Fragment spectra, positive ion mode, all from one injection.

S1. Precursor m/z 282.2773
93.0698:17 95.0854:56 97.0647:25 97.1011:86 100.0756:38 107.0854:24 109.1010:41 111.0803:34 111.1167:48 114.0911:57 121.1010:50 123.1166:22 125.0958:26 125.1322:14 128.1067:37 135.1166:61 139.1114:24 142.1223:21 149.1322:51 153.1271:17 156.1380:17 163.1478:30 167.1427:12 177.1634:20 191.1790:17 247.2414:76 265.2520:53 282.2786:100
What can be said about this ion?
A weak lead: FA 18:1 amide, C18H35NO, [M+H]+. Estimated probability 0.53. RT 54.0 min.

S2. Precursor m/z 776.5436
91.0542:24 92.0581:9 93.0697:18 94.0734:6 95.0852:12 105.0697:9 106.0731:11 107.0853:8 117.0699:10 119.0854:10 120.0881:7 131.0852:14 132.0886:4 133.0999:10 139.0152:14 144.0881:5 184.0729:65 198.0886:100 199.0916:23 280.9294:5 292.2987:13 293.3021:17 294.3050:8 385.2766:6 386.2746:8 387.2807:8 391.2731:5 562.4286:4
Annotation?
Low-mass fragments fit 131.0852 C10H11+, 117.0699 C9H9+, 95.0852 C7H11+, 93.0697 C7H9+, 91.0542 C7H7+. RT 54.4 min.

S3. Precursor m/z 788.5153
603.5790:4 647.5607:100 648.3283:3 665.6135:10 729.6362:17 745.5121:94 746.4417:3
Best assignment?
Likely formula C43H76NO8P ([M+Na]+, ion C43H76NNaO8P+). Class: Glycerophospholipids. This scan alone may not settle the call. Estimated probability 0.77. RT 53.6 min.

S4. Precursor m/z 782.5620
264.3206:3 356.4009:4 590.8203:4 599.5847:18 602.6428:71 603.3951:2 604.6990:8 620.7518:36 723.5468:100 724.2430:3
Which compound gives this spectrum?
Ion formula C42H82NNaO8P+; adduct and structure open. This scan alone may not settle the call. RT 54.6 min.

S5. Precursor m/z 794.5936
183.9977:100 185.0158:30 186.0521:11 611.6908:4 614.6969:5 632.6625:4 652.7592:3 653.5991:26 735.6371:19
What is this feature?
Ion formula probably C46H83NO7P+. What was isolated is the M+2 isotope of that ion. RT 53.3 min.

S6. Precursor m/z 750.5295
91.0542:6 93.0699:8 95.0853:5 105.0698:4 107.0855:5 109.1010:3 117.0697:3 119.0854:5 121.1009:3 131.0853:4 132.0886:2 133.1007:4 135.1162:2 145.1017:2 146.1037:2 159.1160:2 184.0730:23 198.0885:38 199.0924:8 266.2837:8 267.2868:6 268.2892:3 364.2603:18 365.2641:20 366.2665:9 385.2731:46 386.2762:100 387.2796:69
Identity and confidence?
Low-mass fragments fit 93.0699 C7H9+, 91.0542 C7H7+. RT 54.0 min.

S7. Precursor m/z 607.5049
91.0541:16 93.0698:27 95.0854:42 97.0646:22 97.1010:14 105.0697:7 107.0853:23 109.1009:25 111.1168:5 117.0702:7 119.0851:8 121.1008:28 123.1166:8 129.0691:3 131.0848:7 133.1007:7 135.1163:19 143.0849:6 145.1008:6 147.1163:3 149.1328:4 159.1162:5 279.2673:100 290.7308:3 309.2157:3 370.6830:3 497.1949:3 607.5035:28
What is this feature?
Ion formula probably C41H67O3+. RT 54.2 min.

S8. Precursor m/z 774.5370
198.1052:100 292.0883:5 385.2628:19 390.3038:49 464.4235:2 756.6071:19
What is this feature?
Ion formula probably C45H77NO7P+. This scan alone may not settle the call. RT 54.3 min.

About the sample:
Source: Mus musculus
Instrument: LTQ Orbitrap Velos
Preparation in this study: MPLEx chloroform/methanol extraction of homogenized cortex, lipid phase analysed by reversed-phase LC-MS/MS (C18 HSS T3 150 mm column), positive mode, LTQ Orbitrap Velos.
Strain: C57BL/6J
Method: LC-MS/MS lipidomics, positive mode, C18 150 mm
Treatment: mock (PBS)
Time: 2 days
Extract: MPLEx chloroform/methanol, lipid phase
Material: brain cortex
Dataset: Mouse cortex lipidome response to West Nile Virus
Tags: omics, lipidomics, WNV
